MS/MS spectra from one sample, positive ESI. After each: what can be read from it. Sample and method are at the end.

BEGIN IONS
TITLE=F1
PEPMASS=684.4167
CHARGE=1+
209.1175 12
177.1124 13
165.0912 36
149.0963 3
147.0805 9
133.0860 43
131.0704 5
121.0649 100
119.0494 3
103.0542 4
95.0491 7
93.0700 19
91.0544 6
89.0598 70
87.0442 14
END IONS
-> Tentatively OCCOCCOCCOCCOCCOCCOCCOCCOCCOCCOCCOCCOCCOc1ccccc1 (C32H58O14, [M+NH4]+). Likely class: Phenol ethers. RT = 479 s.
Fragment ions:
87.0442 = C4H7O2+
89.0598 = C4H9O2+
91.0544 = C7H7+
93.0700 = C7H9+
95.0491 = C6H7O+
121.0649 = C8H9O+
131.0704 = C6H11O3+
133.0860 = C6H13O3+
147.0805 = C10H11O+
165.0912 = C10H13O2+
177.1124 = C8H17O4+
209.1175 = C12H17O3+
Chance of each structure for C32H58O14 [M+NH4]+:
OCCOCCOCCOCCOCCOCCOCCOCCOCCOCCOCCOCCOCCOc1ccccc1, p=0.61
not listed, p=0.39

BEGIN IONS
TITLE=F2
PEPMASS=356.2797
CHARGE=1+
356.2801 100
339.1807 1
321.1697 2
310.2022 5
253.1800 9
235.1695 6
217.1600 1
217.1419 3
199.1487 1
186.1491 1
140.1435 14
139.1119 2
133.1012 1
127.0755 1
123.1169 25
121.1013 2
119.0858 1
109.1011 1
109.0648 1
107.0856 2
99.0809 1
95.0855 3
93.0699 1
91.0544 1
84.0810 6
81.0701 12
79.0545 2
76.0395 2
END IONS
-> C20H38NO4+; most likely C20H37NO4 as [M+H]+. No structure assigned. RT = 520 s.
Fragment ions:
76.0395 = C2H6NO2+
79.0545 = C6H7+
81.0701 = C6H9+
84.0810 = C5H10N+
93.0699 = C7H9+
95.0855 = C7H11+
99.0809 = C6H11O+
107.0856 = C8H11+
109.0648 = C7H9O+
109.1011 = C8H13+
119.0858 = C9H11+
121.1013 = C9H13+
123.1169 = C9H15+
127.0755 = C7H11O2+
133.1012 = C10H13+
139.1119 = C9H15O+
140.1435 = C9H18N+
186.1491 = C10H20NO2+
253.1800 = C15H25O3+
356.2801 = C20H38NO4+ precursor

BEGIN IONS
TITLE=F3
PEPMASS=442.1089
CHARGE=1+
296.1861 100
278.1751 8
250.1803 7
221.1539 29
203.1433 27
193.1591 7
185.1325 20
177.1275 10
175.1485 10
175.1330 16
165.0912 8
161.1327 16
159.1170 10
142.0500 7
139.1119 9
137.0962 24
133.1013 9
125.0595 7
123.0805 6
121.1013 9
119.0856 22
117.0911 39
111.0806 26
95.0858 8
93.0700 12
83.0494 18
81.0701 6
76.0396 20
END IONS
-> Low-mass fragments fit 165.0912 C10H13O2+, 161.1327 C12H17+, 159.1170 C12H15+, 142.0500 C6H8NO3+, 139.1119 C9H15O+, 137.0962 C9H13O+, 133.1013 C10H13+, 125.0595 C7H9O2+, 123.0805 C8H11O+, 121.1013 C9H13+, 119.0856 C9H11+, 117.0911 C6H13O2+, 111.0806 C7H11O+, 95.0858 C7H11+, 93.0700 C7H9+, 83.0494 C5H7O+, 81.0701 C6H9+, 76.0396 C2H6NO2+. No confident formula. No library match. RT = 484 s

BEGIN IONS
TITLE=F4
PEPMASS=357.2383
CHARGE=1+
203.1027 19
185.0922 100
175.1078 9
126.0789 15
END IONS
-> C18H33N2O5+; most likely C18H32N2O5 as [M+H]+. No structure assigned. Likely class: Carboxylic acids and derivatives. RT = 549 s.
Fragment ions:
175.1078 = C7H15N2O3+
185.0922 = C8H13N2O3+
203.1027 = C8H15N2O4+

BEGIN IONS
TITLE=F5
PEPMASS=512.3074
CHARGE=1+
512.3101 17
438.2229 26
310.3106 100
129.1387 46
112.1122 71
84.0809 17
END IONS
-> Low-mass fragments fit 129.1387 C7H17N2+, 112.1122 C7H14N+, 84.0809 C5H10N+. Often a marker: 84.0809 (lysine or pipecolate immonium); isomers are possible. No confident formula. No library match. RT = 522 s

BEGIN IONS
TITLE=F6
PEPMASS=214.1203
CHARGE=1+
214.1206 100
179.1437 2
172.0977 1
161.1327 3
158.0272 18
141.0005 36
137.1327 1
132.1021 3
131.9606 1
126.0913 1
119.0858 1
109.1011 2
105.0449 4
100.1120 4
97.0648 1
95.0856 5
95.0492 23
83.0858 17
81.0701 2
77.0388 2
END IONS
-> Best ion formula, uncertain: C12H17NNaO+. Another ion of the same compound would help confirm this. RT = 537 s

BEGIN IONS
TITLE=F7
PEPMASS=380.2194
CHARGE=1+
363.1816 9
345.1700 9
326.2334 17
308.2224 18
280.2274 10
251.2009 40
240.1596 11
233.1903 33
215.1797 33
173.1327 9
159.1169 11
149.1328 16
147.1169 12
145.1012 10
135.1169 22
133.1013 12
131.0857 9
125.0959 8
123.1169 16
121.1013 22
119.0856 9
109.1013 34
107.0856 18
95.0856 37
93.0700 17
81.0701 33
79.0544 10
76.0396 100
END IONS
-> Candidate ion formulas, none certain: C17H35NO6P+, score 0.57. The first would be C17H34NO6P as [M+H]+. Under C17H35NO6P+: fragment formulas: 280.2274 C17H30NO2+, 251.2009 C16H27O2+, 240.1596 C13H22NO3+, 233.1903 C16H25O+, 215.1797 C16H23+, 173.1327 C13H17+, 159.1169 C12H15+, 149.1328 C11H17+, 147.1169 C11H15+, 145.1012 C11H13+, 135.1169 C10H15+, 133.1013 C10H13+, 131.0857 C10H11+, 125.0959 C8H13O+, 123.1169 C9H15+, 121.1013 C9H13+, 119.0856 C9H11+, 109.1013 C8H13+, 107.0856 C8H11+, 95.0856 C7H11+, 93.0700 C7H9+, 81.0701 C6H9+, 79.0544 C6H7+, 76.0396 C2H6NO2+. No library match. RT = 515 s

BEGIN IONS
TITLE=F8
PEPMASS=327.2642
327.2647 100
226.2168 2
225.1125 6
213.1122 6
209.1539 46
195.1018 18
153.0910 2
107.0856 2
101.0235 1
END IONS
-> Candidate ion formulas, none certain: C18H35N2O3+, score 0.20. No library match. RT = 553 s

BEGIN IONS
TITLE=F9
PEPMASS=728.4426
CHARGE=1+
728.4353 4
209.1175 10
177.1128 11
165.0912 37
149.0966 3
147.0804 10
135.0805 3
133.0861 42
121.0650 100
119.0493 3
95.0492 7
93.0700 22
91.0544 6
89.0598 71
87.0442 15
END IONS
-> Tentatively OCCOCCOCCOCCOCCOCCOCCOCCOCCOCCOCCOCCOCCOCCOc1ccccc1 (C34H62O15, [M+NH4]+). RT = 480 s.
Fragment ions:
87.0442 = C4H7O2+
89.0598 = C4H9O2+
91.0544 = C7H7+
93.0700 = C7H9+
95.0492 = C6H7O+
121.0650 = C8H9O+
133.0861 = C6H13O3+
147.0804 = C10H11O+
165.0912 = C10H13O2+
177.1128 = C8H17O4+
209.1175 = C12H17O3+
728.4353 = C34H66NO15+ precursor
Chance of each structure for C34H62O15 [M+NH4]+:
OCCOCCOCCOCCOCCOCCOCCOCCOCCOCCOCCOCCOCCOCCOc1ccccc1, p=0.64
not listed, p=0.36

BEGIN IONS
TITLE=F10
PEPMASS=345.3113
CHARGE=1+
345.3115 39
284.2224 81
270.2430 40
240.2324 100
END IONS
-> Best ion formula, uncertain: C19H41N2O3+. RT = 535 s.
Fragment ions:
240.2324 = C15H30NO+
270.2430 = C16H32NO2+ (loss of C3H9NO)
345.3115 = C19H41N2O3+ precursor

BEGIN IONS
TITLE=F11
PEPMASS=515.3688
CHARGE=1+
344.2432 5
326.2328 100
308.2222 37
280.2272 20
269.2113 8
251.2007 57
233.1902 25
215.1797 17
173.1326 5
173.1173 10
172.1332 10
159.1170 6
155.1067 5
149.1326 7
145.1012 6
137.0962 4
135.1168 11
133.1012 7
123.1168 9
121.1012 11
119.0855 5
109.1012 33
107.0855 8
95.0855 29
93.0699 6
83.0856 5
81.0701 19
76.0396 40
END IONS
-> C27H51N2O7+; most likely C27H47NO7 as [M+NH4]+. No structure assigned. RT = 539 s.
Fragment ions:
76.0396 = C2H6NO2+
81.0701 = C6H9+
83.0856 = C6H11+
93.0699 = C7H9+
95.0855 = C7H11+
107.0855 = C8H11+
109.1012 = C8H13+
119.0855 = C9H11+
121.1012 = C9H13+
123.1168 = C9H15+
133.1012 = C10H13+
135.1168 = C10H15+
137.0962 = C9H13O+
145.1012 = C11H13+
149.1326 = C11H17+
155.1067 = C9H15O2+
159.1170 = C12H15+
172.1332 = C9H18NO2+
173.1173 = C9H17O3+
173.1326 = C13H17+
215.1797 = C16H23+
233.1902 = C16H25O+
251.2007 = C16H27O2+
269.2113 = C16H29O3+
280.2272 = C17H30NO2+
308.2222 = C18H30NO3+
326.2328 = C18H32NO4+
344.2432 = C18H34NO5+

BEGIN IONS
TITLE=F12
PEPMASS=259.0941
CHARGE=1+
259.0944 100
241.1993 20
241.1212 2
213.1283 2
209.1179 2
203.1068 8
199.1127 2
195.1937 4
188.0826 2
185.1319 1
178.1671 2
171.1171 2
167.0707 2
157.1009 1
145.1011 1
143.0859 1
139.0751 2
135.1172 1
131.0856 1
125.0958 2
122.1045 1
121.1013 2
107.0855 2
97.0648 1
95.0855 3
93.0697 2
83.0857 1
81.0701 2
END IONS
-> C13H16NaO4+; most likely C13H16O4 as [M+Na]+. No structure assigned. RT = 542 s

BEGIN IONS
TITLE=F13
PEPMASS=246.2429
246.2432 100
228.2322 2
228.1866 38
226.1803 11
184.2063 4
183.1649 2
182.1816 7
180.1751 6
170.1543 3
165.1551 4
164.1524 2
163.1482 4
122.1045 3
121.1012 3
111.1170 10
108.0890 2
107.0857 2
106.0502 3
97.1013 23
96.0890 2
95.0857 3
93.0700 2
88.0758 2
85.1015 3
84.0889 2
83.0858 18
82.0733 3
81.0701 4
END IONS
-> Ion formula C14H32NO2+; adduct and structure open. A better scan would help confirm this. RT = 495 s.
Fragment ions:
81.0701 = C6H9+
83.0858 = C6H11+
85.1015 = C6H13+
93.0700 = C7H9+
95.0857 = C7H11+
97.1013 = C7H13+
107.0857 = C8H11+
111.1170 = C8H15+
121.1012 = C9H13+
180.1751 = C12H22N+ (loss of C2H10O2)
184.2063 = C12H26N+ (loss of C2H6O2)
228.2322 = C14H30NO+ (loss of H2O)
246.2432 = C14H32NO2+ precursor

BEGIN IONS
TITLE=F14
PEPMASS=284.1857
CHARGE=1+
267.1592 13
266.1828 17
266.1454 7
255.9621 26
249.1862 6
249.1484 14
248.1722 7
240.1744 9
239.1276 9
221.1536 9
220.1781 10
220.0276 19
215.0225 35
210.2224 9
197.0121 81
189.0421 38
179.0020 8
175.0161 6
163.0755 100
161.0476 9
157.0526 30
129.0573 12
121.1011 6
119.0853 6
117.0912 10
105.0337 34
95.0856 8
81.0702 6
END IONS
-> C15H26NO4+; most likely C15H22O4 as [M+NH4]+. No structure assigned. RT = 512 s

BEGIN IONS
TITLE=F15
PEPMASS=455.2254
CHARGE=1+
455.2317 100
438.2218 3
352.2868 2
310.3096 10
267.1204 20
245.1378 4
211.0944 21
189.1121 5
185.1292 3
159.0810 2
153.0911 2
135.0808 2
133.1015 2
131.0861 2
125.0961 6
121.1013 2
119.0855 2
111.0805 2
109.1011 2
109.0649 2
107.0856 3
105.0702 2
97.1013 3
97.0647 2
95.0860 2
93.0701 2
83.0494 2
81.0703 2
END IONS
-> Low-mass fragments fit 153.0911 C9H13O2+, 135.0808 C9H11O+, 133.1015 C10H13+, 131.0861 C10H11+, 125.0961 C8H13O+, 121.1013 C9H13+, 119.0855 C9H11+, 111.0805 C7H11O+, 109.1011 C8H13+, 109.0649 C7H9O+, 107.0856 C8H11+, 105.0702 C8H9+, 97.1013 C7H13+, 97.0647 C6H9O+, 95.0860 C7H11+, 93.0701 C7H9+, 83.0494 C5H7O+, 81.0703 C6H9+. No confident formula. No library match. RT = 518 s

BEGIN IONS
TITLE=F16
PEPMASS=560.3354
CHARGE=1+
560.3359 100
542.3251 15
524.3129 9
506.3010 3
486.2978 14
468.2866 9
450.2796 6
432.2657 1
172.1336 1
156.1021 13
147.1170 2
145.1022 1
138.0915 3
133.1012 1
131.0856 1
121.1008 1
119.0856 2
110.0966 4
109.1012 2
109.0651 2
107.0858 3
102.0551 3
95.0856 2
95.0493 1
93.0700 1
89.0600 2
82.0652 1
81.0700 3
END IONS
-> Mass differences fit H2O to 542.3251. Candidate ion formulas, none certain: C28H51NO8P+, score 0.84. The first would be C28H50NO8P as [M+H]+. Under C28H51NO8P+: fragments: 542.3251 C28H49NO7P+, 524.3129 C28H47NO6P+, 486.2978 C25H45NO6P+, 468.2866 C25H43NO5P+, 432.2657 C25H39NO3P+, 172.1336 C9H18NO2+, 156.1021 C8H14NO2+, 147.1170 C11H15+, 145.1022 C11H13+, 138.0915 C8H12NO+, 133.1012 C10H13+, 131.0856 C10H11+, 121.1008 C9H13+, 119.0856 C9H11+, 110.0966 C7H12N+, 109.1012 C8H13+, 109.0651 C7H9O+, 107.0858 C8H11+, 102.0551 C4H8NO2+, 95.0856 C7H11+, 95.0493 C6H7O+, 93.0700 C7H9+, 82.0652 C5H8N+, 81.0700 C6H9+. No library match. RT = 508 s

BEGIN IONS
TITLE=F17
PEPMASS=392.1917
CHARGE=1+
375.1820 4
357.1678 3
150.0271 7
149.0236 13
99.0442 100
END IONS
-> C17H30NO9+; most likely C17H26O9 as [M+NH4]+. No structure assigned. Likely class: Carboxylic acids and derivatives. RT = 503 s.
Fragment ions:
99.0442 = C5H7O2+
149.0236 = C8H5O3+
Chance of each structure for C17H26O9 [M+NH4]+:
C=CC(=O)OCCOCCOCCOCCOC(=O)CCOC(=O)C=C (in silico), p=0.17
not listed, p=0.83

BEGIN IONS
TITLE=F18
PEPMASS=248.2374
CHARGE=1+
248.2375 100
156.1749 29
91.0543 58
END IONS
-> Tentatively Benzyl-dimethyl-octylammonium, CCCCCCCC[N+](C)(C)Cc1ccccc1 (C17H30N, [M]+). Likely class: Benzene and substituted derivatives. RT = 543 s.
Fragment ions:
91.0543 = C7H7+
156.1749 = C10H22N+ (loss of C7H8)
248.2375 = C17H30N+ precursor
Chance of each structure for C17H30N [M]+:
Benzyl-dimethyl-octylammonium, CCCCCCCC[N+](C)(C)Cc1ccccc1, p=0.64
not listed, p=0.36

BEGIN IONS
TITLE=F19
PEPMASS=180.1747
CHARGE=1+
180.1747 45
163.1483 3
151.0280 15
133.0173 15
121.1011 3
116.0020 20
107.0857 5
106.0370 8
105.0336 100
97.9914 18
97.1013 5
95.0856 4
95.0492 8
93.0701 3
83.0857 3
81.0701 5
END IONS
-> Best ion formula, uncertain: C12H22N+. A better scan would help confirm this. Some main peaks are unassigned, so the spectrum may be mixed. RT = 497 s

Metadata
Source given for the study: environmental samples
MS platform: Q Exactive
Sample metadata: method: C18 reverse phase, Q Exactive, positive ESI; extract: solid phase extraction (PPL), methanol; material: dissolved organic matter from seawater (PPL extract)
Data set: Lab ETNP 2017 and 2018
MassIVE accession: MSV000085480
